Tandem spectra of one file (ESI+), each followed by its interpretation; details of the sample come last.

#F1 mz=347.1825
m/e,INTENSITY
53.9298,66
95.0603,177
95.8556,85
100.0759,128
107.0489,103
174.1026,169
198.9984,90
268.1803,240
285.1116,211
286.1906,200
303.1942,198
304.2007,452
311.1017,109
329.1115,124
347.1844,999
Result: Best ion formula, uncertain: C18H28NaO5+. Another ion of the same compound would help confirm this. Observed at 3.3 min.

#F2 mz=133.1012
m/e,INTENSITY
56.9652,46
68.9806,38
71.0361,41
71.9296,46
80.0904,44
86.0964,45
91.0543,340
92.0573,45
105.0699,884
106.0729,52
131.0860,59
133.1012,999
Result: Likely formula C10H14O ([M+H-H2O]+, ion C10H13+). A better scan would help confirm this. Observed at 3.5 min.
Peak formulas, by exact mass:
91.0543 C7H7+
105.0699 C8H9+
133.1012 C10H13+ precursor

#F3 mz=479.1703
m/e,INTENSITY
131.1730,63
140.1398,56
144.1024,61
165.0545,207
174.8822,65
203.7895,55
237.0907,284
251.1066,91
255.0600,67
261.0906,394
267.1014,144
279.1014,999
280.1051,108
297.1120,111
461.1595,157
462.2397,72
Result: Best ion formula, uncertain: C27H27O8+. Observed at 3.7 min.
Peak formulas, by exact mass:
165.0545 C9H9O3+
237.0907 C16H13O2+
251.1066 C17H15O2+
261.0906 C18H13O2+
267.1014 C17H15O3+
279.1014 C18H15O3+
297.1120 C18H17O4+
461.1595 C27H25O7+

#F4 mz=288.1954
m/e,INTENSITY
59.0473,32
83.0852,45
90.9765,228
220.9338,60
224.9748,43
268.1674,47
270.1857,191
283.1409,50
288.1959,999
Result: Best ion formula, uncertain: C18H26NO2+. A better scan would help confirm this. Observed at 3.9 min.

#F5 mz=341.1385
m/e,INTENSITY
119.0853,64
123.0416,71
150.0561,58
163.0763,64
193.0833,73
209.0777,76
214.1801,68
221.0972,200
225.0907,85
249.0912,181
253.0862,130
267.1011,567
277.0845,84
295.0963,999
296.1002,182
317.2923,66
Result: Likely formula C20H20O5 ([M+H]+, ion C20H21O5+). Observed at 4.2 min.
Peak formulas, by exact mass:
119.0853 C9H11+
163.0763 C10H11O2+
221.0972 C16H13O+
225.0907 C15H13O2+
249.0912 C17H13O2+
253.0862 C16H13O3+
267.1011 C17H15O3+
295.0963 C18H15O4+
Chance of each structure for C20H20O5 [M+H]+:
0.10 CCOC1(C)c2ccc3c(c2CCC1O)C(=O)C(=O)c1c(C)coc1-3
0.05 CCOC(=O)C1C(C)COC12OC(=O)c1c2ccc2c(C)cccc12
0.04 3-[6-(3-ethoxy-3-oxopropyl)dibenzofuran-4-yl]propanoic acid, CCOC(=O)CCc1cccc2c1oc1c(CCC(=O)O)cccc12
0.81 other

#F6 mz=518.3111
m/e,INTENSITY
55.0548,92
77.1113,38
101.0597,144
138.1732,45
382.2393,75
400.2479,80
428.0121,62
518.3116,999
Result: Best ion formula, uncertain: C29H44NO7+. Observed at 4.3 min.
Peak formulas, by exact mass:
55.0548 C4H7+
101.0597 C5H9O2+
400.2479 C24H34NO4+
518.3116 C29H44NO7+ precursor

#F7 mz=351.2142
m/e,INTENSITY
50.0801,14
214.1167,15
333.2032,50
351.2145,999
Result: Best ion formula, uncertain: C18H32NaO5+. Observed at 4.3 min.
Peak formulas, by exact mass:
333.2032 C18H30NaO4+
351.2145 C18H32NaO5+ precursor

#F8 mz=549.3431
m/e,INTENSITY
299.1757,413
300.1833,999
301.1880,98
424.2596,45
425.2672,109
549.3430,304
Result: Candidate ion formulas, none certain: C32H45N4O4+ (78% of fragment height). Observed at 4.3 min.

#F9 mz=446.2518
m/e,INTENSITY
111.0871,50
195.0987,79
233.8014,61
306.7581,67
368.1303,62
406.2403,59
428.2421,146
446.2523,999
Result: Best ion formula, uncertain: C23H37NNaO6+. A better scan would help confirm this. Observed at 4.5 min.

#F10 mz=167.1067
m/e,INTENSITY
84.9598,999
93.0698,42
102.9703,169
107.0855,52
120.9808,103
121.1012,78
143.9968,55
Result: Best ion formula, uncertain: C10H15O2+. Some main peaks are unassigned, so the spectrum may be mixed. Observed at 5.0 min.

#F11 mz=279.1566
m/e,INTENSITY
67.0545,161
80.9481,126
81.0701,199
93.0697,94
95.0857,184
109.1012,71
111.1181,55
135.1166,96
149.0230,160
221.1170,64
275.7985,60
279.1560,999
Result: Best ion formula, uncertain: C14H24NaO4+. This spectrum alone may not be enough to confirm it. Observed at 5.4 min.
Peak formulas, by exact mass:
67.0545 C5H7+
81.0701 C6H9+
93.0697 C7H9+
95.0857 C7H11+
109.1012 C8H13+
135.1166 C10H15+
279.1560 C14H24NaO4+ precursor

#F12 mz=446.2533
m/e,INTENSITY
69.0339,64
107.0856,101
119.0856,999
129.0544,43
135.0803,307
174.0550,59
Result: Likely formula C25H32O6 ([M+NH4]+, ion C25H36NO6+). Observed at 5.5 min.
Peak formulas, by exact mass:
69.0339 C4H5O+
107.0856 C8H11+
119.0856 C9H11+
129.0544 C6H9O3+
135.0803 C9H11O+
174.0550 C10H8NO2+
Chance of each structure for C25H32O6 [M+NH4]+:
0.13 Cc1ccc(C2OC(C(O)CO)C3OC(c4ccc(C)c(C)c4)OC(C)C3O2)cc1C
0.09 Cc1ccc(C2OC3COC(c4ccc(C(C)C)cc4)OC3C(C(O)CO)O2)cc1C
0.05 Cc1ccc(C2OCC3OC(c4ccc(C(C)C)cc4)OC(C(O)CO)C3O2)cc1C
0.73 other

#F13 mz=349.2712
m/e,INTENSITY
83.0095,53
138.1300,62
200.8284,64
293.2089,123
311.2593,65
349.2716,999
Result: Best ion formula, uncertain: C20H38NaO3+. Another ion of the same compound would help confirm this. Observed at 5.6 min.
Peak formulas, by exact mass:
83.0095 C2H4NaO2+
293.2089 C16H30NaO3+
311.2593 C19H35O3+
349.2716 C20H38NaO3+ precursor

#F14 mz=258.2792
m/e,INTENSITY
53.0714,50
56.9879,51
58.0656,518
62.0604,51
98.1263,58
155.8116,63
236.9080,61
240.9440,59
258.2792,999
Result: Best ion formula, uncertain: C16H36NO+. Observed at 6.1 min.
Peak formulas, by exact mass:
58.0656 C3H8N+
62.0604 C2H8NO+
258.2792 C16H36NO+ precursor

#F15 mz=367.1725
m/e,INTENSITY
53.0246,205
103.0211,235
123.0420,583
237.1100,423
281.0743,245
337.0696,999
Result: Best ion formula, uncertain: C17H28NaO7+. Another ion of the same compound would help confirm this. Observed at 6.4 min.

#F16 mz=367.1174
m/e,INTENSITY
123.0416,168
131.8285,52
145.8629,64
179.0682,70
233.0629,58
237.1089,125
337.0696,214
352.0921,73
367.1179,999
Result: Best ion formula, uncertain: C21H19O6+. A better scan would help confirm this. Observed at 6.4 min.

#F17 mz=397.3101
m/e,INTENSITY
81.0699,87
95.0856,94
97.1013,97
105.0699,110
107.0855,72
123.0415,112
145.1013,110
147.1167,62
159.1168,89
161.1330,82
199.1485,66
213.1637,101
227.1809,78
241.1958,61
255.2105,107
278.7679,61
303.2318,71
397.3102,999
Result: Best ion formula, uncertain: C27H41O2+. Observed at 6.4 min.
Peak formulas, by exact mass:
81.0699 C6H9+
95.0856 C7H11+
97.1013 C7H13+
105.0699 C8H9+
107.0855 C8H11+
145.1013 C11H13+
147.1167 C11H15+
159.1168 C12H15+
161.1330 C12H17+
199.1485 C15H19+
213.1637 C16H21+
241.1958 C18H25+
255.2105 C19H27+
303.2318 C20H31O2+
397.3102 C27H41O2+ precursor
Chance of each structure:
0.16 Calcitetrol, C=C1C(=CC=C2CCCC3(C)C2CCC3C(C)CCC(O)C(C)(C)O)CC(O)CC1O as [M+H-2H2O]+
0.07 C=C1CCC2(CC3C(CC4C5CC=C6CC(C)CCC6(C)C5CCC34C)O2)OC1 as [M+H]+
0.05 16-Dehydroepicalcitriol, C=C1C(=CC=C2CCCC3(C)C(C(C)CCCC(C)(C)O)=CCC23)CC(O)CC1O as [M+H-H2O]+
0.72 other

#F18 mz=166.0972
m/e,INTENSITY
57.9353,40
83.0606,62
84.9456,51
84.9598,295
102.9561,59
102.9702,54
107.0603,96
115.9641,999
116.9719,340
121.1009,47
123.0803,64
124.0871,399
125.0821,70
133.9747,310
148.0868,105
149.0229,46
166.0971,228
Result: Composition C8H12N3O+; not identified further. A better scan would help confirm this. Some main peaks are unassigned, so the spectrum may be mixed. Observed at 8.1 min.

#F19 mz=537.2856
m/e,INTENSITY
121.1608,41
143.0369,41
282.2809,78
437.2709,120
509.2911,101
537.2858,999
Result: Best ion formula, uncertain: C33H37N4O3+. Observed at 8.2 min.
Peak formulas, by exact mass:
143.0369 C9H5NO+•
437.2709 C29H33N4+
509.2911 C32H37N4O2+
537.2858 C33H37N4O3+ precursor

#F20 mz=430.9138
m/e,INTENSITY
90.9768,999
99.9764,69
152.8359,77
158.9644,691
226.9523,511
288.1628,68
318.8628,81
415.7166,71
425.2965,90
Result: Likely salt cluster ion: C6H6O12Na7+. Observed at 8.6 min.

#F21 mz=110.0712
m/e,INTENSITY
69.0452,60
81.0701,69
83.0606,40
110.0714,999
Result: Composition C5H8N3+; not identified further. Observed at 11.3 min.
Peak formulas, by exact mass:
69.0452 C3H5N2+
83.0606 C4H7N2+
110.0714 C5H8N3+ precursor

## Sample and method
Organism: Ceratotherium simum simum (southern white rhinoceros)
Instrument: Q Exactive
Extract: methanol-water (1:1)
Setting: zoo
Sex: female
Health: healthy
Material: feces
Latitude and longitude as deposited: 32.88 N, 117.23 W
Method: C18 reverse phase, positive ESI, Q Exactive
Dataset: SD Zoo - Rhino fecal samples 2019
